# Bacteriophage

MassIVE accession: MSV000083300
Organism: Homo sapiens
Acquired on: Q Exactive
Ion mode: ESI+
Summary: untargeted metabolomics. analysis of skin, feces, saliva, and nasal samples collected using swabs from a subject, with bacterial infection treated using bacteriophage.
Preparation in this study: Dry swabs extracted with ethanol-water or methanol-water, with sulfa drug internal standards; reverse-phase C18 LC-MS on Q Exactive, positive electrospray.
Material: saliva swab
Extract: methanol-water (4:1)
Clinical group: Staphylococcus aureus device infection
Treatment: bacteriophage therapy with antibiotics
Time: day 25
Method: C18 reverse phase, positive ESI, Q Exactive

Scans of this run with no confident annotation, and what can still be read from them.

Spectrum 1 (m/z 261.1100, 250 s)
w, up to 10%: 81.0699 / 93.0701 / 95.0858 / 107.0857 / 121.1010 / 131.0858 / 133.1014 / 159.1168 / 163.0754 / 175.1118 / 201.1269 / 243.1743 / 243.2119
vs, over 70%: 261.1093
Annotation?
C13H18NaO4+; most likely C13H18O4 as [M+Na]+. No structure assigned. Estimated probability 0.73.
Annotated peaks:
261.1093 = precursor
175.1118 = C12H15O+ (CH3NaO3 lost)
163.0754 = C10H11O2+ (C3H7NaO2 lost)
159.1168 = C12H15+
133.1014 = C10H13+
131.0858 = C10H11+
121.1010 = C9H13+
107.0857 = C8H11+
95.0858 = C7H11+
93.0701 = C7H9+
81.0699 = C6H9+

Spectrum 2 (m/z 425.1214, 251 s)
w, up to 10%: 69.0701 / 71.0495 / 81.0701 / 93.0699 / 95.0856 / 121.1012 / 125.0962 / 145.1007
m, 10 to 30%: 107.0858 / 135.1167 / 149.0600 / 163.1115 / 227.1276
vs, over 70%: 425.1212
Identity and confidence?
Candidate ion formulas, none certain: C21H22NaO8+, score 0.17. Low-mass fragments fit 163.1115 C11H15O+, 135.1167 C10H15+, 125.0962 C8H13O+, 121.1012 C9H13+, 107.0858 C8H11+, 95.0856 C7H11+, 93.0699 C7H9+, 81.0701 C6H9+, 71.0495 C4H7O+, 69.0701 C5H9+.

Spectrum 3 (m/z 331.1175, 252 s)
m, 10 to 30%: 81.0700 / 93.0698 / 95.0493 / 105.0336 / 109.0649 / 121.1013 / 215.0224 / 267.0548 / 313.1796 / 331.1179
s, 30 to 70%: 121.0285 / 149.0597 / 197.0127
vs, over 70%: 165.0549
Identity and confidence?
Best ion formula, uncertain: C18H19O6+. Estimated probability 0.82.
Ranked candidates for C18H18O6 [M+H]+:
O=C(OCCOCCOC(=O)c1ccc(O)cc1)c1ccccc1 (in silico) 9%
O=C(OCCOCCOC(=O)c1ccccc1O)c1ccccc1 (in silico) 8%
not listed 83%
Annotated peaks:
331.1179 = precursor
165.0549 = C9H9O3+
149.0597 = C9H9O2+
121.1013 = C9H13+
121.0285 = C7H5O2+
109.0649 = C7H9O+
105.0336 = C7H5O+
95.0493 = C6H7O+
93.0698 = C7H9+
81.0700 = C6H9+

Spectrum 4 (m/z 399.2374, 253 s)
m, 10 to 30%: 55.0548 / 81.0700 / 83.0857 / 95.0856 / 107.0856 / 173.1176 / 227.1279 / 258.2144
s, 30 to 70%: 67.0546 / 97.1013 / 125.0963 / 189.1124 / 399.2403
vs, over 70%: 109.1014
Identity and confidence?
C21H35O7+; most likely C21H34O7 as [M+H]+. No structure assigned. Estimated probability 0.71.
Annotated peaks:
399.2403 = precursor
227.1279 = C12H19O4+
189.1124 = C9H17O4+
173.1176 = C9H17O3+
125.0963 = C8H13O+
109.1014 = C8H13+
107.0856 = C8H11+
97.1013 = C7H13+
95.0856 = C7H11+
83.0857 = C6H11+
81.0700 = C6H9+
67.0546 = C5H7+
55.0548 = C4H7+

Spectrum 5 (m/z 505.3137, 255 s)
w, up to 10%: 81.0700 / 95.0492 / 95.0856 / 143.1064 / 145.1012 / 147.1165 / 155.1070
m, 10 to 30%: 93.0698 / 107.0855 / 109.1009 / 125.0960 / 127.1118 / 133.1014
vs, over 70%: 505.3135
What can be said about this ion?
Candidate ion formulas, none certain: C27H46NaO7+, score 0.34. Low-mass fragments fit 155.1070 C9H15O2+, 147.1165 C11H15+, 145.1012 C11H13+, 143.1064 C8H15O2+, 133.1014 C10H13+, 127.1118 C8H15O+, 125.0960 C8H13O+, 109.1009 C8H13+, 107.0855 C8H11+, 95.0856 C7H11+, 95.0492 C6H7O+, 93.0698 C7H9+, 81.0700 C6H9+.

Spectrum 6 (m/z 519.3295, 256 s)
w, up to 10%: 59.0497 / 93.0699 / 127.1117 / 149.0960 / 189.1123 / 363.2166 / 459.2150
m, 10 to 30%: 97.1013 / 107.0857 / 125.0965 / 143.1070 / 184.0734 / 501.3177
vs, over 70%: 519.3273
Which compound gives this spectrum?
Candidate ion formulas, none certain: C28H48NaO7+, score 0.36; C25H47N2O9+, score 0.16. Low-mass fragments fit 149.0960 C10H13O+, 143.1070 C8H15O2+, 127.1117 C8H15O+, 125.0965 C8H13O+, 107.0857 C8H11+, 97.1013 C7H13+, 93.0699 C7H9+, 59.0497 C3H7O+.

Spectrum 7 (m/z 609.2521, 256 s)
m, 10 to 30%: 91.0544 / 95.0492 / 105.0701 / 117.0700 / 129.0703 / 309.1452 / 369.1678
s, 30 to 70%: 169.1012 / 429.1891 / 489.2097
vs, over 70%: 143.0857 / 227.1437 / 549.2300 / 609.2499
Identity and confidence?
C28H42NaO13+; most likely C28H42O13 as [M+Na]+. No structure assigned. Estimated probability 0.85.
Annotated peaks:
609.2499 = precursor
549.2300 = C26H38NaO11+ (C2H4O2 lost)
489.2097 = C24H34NaO9+
429.1891 = C22H30NaO7+
369.1678 = C20H26NaO5+
227.1437 = C16H19O+
169.1012 = C13H13+
143.0857 = C11H11+
129.0703 = C10H9+
117.0700 = C9H9+
105.0701 = C8H9+
95.0492 = C6H7O+
91.0544 = C7H7+

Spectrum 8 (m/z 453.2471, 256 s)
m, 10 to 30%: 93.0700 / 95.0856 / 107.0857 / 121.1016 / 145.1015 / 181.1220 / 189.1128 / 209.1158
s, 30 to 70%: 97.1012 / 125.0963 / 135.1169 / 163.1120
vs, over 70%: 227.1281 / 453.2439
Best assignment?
Possibly a dimer of the ion at 227.1281. Candidate ion formulas, none certain: C24H37O8+, score 0.18. Low-mass fragments fit 163.1120 C11H15O+, 145.1015 C11H13+, 135.1169 C10H15+, 125.0963 C8H13O+, 121.1016 C9H13+, 107.0857 C8H11+, 97.1012 C7H13+, 95.0856 C7H11+, 93.0700 C7H9+.

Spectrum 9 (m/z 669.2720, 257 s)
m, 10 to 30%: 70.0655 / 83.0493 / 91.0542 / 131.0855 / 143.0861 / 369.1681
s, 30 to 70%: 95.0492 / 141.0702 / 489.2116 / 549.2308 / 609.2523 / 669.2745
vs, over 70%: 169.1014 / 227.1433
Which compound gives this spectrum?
Candidate ion formulas, none certain: C27H45N2O17+, score 0.63. Assuming C27H45N2O17+: assigned ions: 609.2523 C25H41N2O15+, 549.2308 C23H37N2O13+, 489.2116 C26H33O9+, 227.1433 C16H19O+, 169.1014 C13H13+, 143.0861 C11H11+, 141.0702 C11H9+, 131.0855 C10H11+, 95.0492 C6H7O+, 91.0542 C7H7+, 83.0493 C5H7O+, 70.0655 C4H8N+. Losses from the precursor: C2H4O2 to 609.2523.

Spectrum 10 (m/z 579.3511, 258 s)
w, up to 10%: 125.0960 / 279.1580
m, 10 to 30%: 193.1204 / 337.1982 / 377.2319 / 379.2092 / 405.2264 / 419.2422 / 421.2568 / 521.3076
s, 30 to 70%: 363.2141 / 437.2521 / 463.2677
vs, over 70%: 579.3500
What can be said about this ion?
Best ion formula, uncertain: C27H56KO10+. Another ion of the same compound would help confirm this.

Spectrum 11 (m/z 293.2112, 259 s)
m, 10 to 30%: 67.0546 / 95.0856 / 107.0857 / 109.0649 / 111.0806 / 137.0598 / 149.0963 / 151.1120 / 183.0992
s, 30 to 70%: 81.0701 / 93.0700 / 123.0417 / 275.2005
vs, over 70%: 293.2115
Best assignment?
Composition C18H29O3+; not identified further. Estimated probability 1.00.
Annotated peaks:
293.2115 = precursor
275.2005 = C18H27O2+ (H2O lost)
151.1120 = C10H15O+
149.0963 = C10H13O+
137.0598 = C8H9O2+
111.0806 = C7H11O+
109.0649 = C7H9O+
107.0857 = C8H11+
95.0856 = C7H11+
93.0700 = C7H9+
81.0701 = C6H9+
67.0546 = C5H7+

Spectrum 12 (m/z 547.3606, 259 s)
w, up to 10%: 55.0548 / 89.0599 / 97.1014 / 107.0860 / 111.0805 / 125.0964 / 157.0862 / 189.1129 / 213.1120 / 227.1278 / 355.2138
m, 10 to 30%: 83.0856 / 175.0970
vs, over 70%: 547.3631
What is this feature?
Best ion formula, uncertain: C30H52NaO7+. The call may need more than this one scan. Estimated probability 0.56.
Annotated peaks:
547.3631 = precursor
227.1278 = C12H19O4+
213.1120 = C11H17O4+
189.1129 = C9H17O4+
175.0970 = C8H15O4+
157.0862 = C8H13O3+
125.0964 = C8H13O+
111.0805 = C7H11O+
107.0860 = C8H11+
97.1014 = C7H13+
83.0856 = C6H11+
55.0548 = C4H7+

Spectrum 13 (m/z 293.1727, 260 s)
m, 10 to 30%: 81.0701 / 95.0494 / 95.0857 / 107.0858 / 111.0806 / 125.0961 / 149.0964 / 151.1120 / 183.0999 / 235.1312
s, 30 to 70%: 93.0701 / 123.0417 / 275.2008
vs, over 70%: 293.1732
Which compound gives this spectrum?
Best ion formula, uncertain: C15H26NaO4+. The call may need more than this one scan. Estimated probability 0.66.
Annotated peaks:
293.1732 = precursor
235.1312 = C12H20NaO3+ (C3H6O lost)
183.0999 = C8H16NaO3+
151.1120 = C10H15O+
149.0964 = C10H13O+
125.0961 = C8H13O+
123.0417 = C5H8NaO2+
111.0806 = C7H11O+
107.0858 = C8H11+
95.0857 = C7H11+
95.0494 = C6H7O+
93.0701 = C7H9+
81.0701 = C6H9+

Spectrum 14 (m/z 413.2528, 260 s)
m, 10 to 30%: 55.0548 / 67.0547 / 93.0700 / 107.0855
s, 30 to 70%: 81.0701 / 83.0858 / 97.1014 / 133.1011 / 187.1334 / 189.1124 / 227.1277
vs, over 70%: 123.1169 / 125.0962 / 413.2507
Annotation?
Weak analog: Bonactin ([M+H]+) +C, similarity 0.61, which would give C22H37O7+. Candidate ion formulas, none certain: C22H37O7+, score 0.78. Assuming C22H37O7+: fragments: 227.1277 C12H19O4+, 189.1124 C9H17O4+, 187.1334 C10H19O3+, 133.1011 C10H13+, 125.0962 C8H13O+, 123.1169 C9H15+, 107.0855 C8H11+, 97.1014 C7H13+, 93.0700 C7H9+, 83.0858 C6H11+, 81.0701 C6H9+, 67.0547 C5H7+, 55.0548 C4H7+.

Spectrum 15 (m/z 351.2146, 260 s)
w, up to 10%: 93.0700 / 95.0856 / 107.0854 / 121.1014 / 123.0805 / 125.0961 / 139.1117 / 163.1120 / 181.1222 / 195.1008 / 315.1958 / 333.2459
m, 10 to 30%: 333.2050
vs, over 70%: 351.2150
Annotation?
Best ion formula, uncertain: C18H32NaO5+. The call may need more than this one scan. Estimated probability 0.55.
Annotated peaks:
351.2150 = precursor
333.2050 = C18H30NaO4+ (H2O lost)
195.1008 = C11H15O3+
181.1222 = C11H17O2+
163.1120 = C11H15O+
139.1117 = C9H15O+
125.0961 = C8H13O+
123.0805 = C8H11O+
121.1014 = C9H13+
107.0854 = C8H11+
95.0856 = C7H11+
93.0700 = C7H9+

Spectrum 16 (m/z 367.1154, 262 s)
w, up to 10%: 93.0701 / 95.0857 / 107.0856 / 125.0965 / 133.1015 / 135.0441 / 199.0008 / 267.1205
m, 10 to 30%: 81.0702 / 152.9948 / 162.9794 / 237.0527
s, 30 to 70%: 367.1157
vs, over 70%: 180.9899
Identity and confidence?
Candidate ion formulas, none certain: C14H24O9P+, score 0.86. Assuming C14H24O9P+: assigned ions: 237.0527 C8H14O6P+, 199.0008 C4H8O7P+, 180.9899 C4H6O6P+, 162.9794 C4H4O5P+, 152.9948 C3H6O5P+, 135.0441 C8H7O2+, 133.1015 C10H13+, 125.0965 C8H13O+, 107.0856 C8H11+, 95.0857 C7H11+, 93.0701 C7H9+, 81.0702 C6H9+.

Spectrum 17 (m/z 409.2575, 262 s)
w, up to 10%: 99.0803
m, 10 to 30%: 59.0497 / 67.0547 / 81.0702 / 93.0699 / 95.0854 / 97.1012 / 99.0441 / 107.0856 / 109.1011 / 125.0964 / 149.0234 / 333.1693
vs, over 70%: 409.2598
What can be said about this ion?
Best ion formula, uncertain: C23H37O6+. The call may need more than this one scan. Estimated probability 0.58.
Annotated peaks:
409.2598 = precursor
149.0234 = C8H5O3+
125.0964 = C8H13O+
109.1011 = C8H13+
107.0856 = C8H11+
99.0803 = C6H11O+
99.0441 = C5H7O2+
97.1012 = C7H13+
95.0854 = C7H11+
93.0699 = C7H9+
81.0702 = C6H9+
67.0547 = C5H7+
59.0497 = C3H7O+

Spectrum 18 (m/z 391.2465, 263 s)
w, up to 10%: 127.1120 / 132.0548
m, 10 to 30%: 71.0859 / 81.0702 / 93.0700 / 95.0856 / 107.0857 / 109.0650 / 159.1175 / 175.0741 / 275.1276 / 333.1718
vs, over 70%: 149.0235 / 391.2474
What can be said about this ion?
Best ion formula, uncertain: C23H35O5+. This scan alone may not settle the call. Estimated probability 0.54.
Annotated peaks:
391.2474 = precursor
275.1276 = C16H19O4+
159.1175 = C12H15+
149.0235 = C8H5O3+
127.1120 = C8H15O+
109.0650 = C7H9O+
107.0857 = C8H11+
95.0856 = C7H11+
93.0700 = C7H9+
81.0702 = C6H9+
71.0859 = C5H11+

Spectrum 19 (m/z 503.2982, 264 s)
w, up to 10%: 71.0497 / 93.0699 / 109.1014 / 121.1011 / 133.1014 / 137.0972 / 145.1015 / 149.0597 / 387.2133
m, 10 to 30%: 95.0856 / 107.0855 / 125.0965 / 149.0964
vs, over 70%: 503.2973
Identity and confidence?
Best ion formula, uncertain: C27H44NaO7+. This scan alone may not settle the call. Estimated probability 0.78.
Annotated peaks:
503.2973 = precursor
387.2133 = C21H32NaO5+
149.0964 = C10H13O+
149.0597 = C9H9O2+
145.1015 = C11H13+
133.1014 = C10H13+
125.0965 = C8H13O+
121.1011 = C9H13+
109.1014 = C8H13+
107.0855 = C8H11+
95.0856 = C7H11+
93.0699 = C7H9+
71.0497 = C4H7O+

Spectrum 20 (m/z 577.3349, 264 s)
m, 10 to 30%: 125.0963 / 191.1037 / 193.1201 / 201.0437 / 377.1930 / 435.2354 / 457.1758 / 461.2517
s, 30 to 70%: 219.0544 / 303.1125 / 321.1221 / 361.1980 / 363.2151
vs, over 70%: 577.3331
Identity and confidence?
C30H50NaO9+; most likely C30H50O9 as [M+Na]+. No structure assigned. This scan alone may not settle the call. Estimated probability 0.84.
Annotated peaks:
577.3331 = precursor
461.2517 = C24H38NaO7+
435.2354 = C22H36NaO7+
377.1930 = C19H30NaO6+
363.2151 = C19H32NaO5+
361.1980 = C19H30NaO5+
193.1201 = C10H18NaO2+
191.1037 = C10H16NaO2+
125.0963 = C8H13O+

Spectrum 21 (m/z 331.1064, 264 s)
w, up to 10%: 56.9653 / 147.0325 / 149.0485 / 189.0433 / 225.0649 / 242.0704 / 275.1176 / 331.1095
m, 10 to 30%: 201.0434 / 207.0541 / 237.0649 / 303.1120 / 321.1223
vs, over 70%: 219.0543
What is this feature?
Likely metal adduct ion. Estimated probability 0.88.

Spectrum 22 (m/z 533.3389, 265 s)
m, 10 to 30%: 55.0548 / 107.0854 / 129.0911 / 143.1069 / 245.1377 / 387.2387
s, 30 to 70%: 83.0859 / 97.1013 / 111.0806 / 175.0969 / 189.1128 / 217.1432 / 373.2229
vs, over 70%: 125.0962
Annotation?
Low-mass fragments fit 143.1069 C8H15O2+, 129.0911 C7H13O2+, 125.0962 C8H13O+, 111.0806 C7H11O+, 107.0854 C8H11+, 97.1013 C7H13+, 83.0859 C6H11+, 55.0548 C4H7+.

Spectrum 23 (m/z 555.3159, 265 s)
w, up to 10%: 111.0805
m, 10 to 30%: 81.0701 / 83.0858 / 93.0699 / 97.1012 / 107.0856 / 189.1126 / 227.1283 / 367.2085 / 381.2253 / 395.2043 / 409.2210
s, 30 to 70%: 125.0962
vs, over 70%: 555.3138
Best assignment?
Best ion formula, uncertain: C27H48NaO10+.
Annotated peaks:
555.3138 = precursor
409.2210 = C20H34NaO7+
395.2043 = C19H32NaO7+
381.2253 = C19H34NaO6+
367.2085 = C18H32NaO6+
227.1283 = C12H19O4+
189.1126 = C9H17O4+
125.0962 = C8H13O+
111.0805 = C7H11O+
107.0856 = C8H11+
97.1012 = C7H13+
93.0699 = C7H9+
83.0858 = C6H11+
81.0701 = C6H9+

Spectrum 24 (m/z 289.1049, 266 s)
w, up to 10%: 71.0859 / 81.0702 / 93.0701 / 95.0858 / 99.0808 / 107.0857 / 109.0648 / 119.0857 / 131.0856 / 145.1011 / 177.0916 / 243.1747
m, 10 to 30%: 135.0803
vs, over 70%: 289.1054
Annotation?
C14H18NaO5+; most likely C14H18O5 as [M+Na]+. No structure assigned. Estimated probability 0.87.
Annotated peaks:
289.1054 = precursor
177.0916 = C11H13O2+
145.1011 = C11H13+
135.0803 = C9H11O+
131.0856 = C10H11+
119.0857 = C9H11+
109.0648 = C7H9O+
107.0857 = C8H11+
99.0808 = C6H11O+
95.0858 = C7H11+
93.0701 = C7H9+
81.0702 = C6H9+
71.0859 = C5H11+

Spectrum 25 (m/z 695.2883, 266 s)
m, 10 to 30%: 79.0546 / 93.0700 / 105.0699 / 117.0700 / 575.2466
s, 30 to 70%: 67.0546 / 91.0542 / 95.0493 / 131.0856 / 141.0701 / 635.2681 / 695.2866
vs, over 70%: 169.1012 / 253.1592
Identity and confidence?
C32H48NaO15+; most likely C32H48O15 as [M+Na]+. No structure assigned. Another ion of the same compound would help confirm this. Estimated probability 0.76.
Annotated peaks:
695.2866 = precursor
635.2681 = C30H44NaO13+ (C2H4O2 lost)
575.2466 = C28H40NaO11+
253.1592 = C18H21O+
169.1012 = C13H13+
141.0701 = C11H9+
131.0856 = C10H11+
117.0700 = C9H9+
105.0699 = C8H9+
95.0493 = C6H7O+
93.0700 = C7H9+
91.0542 = C7H7+
79.0546 = C6H7+
67.0546 = C5H7+

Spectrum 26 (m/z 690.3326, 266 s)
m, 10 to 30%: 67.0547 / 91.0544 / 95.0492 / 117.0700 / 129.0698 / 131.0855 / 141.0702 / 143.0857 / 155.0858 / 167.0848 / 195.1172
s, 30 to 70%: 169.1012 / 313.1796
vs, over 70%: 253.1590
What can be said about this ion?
C32H52NO15+; most likely C32H48O15 as [M+NH4]+. No structure assigned. Estimated probability 0.82.
Annotated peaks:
313.1796 = C20H25O3+
253.1590 = C18H21O+
195.1172 = C15H15+
169.1012 = C13H13+
167.0848 = C13H11+
155.0858 = C12H11+
143.0857 = C11H11+
141.0702 = C11H9+
131.0855 = C10H11+
129.0698 = C10H9+
117.0700 = C9H9+
95.0492 = C6H7O+
91.0544 = C7H7+
67.0547 = C5H7+

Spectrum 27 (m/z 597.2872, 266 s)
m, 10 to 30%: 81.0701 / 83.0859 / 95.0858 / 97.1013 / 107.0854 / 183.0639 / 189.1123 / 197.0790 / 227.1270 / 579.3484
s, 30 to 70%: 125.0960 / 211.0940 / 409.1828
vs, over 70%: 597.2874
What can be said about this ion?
Best ion formula, uncertain: C28H46NaO12+.
Annotated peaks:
597.2874 = precursor
409.1828 = C19H30NaO8+
211.0940 = C9H16NaO4+
197.0790 = C8H14NaO4+
189.1123 = C9H17O4+
183.0639 = C7H12NaO4+
125.0960 = C8H13O+
107.0854 = C8H11+
97.1013 = C7H13+
95.0858 = C7H11+
83.0859 = C6H11+
81.0701 = C6H9+

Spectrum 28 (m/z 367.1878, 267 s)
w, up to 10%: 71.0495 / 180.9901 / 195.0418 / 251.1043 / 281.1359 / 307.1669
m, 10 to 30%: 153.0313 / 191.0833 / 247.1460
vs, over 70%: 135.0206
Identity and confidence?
Candidate ion formulas, none certain: C16H32O7P+, score 0.64; C21H28NaO4+, score 0.19. Top candidate: [M+H]+ of C16H31O7P. Assuming C16H32O7P+: assigned ions: 307.1669 C14H28O5P+, 251.1043 C10H20O5P+, 247.1460 C12H24O3P+, 195.0418 C6H12O5P+, 191.0833 C8H16O3P+, 153.0313 C4H10O4P+, 135.0206 C4H8O3P+.

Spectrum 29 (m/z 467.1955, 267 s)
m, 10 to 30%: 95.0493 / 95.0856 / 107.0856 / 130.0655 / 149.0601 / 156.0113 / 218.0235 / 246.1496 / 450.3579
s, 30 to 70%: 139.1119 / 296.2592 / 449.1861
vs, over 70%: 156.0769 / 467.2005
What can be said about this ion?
Candidate ion formulas, none certain: C21H31N4O6S+, score 0.47; C24H28ClN6O2+, score 0.30. Losses from the precursor: H2O to 449.1861. Low-mass fragments fit 156.0769 C6H10N3O2+, 139.1119 C9H15O+, 130.0655 C9H8N+, 107.0856 C8H11+, 95.0856 C7H11+, 95.0493 C6H7O+.
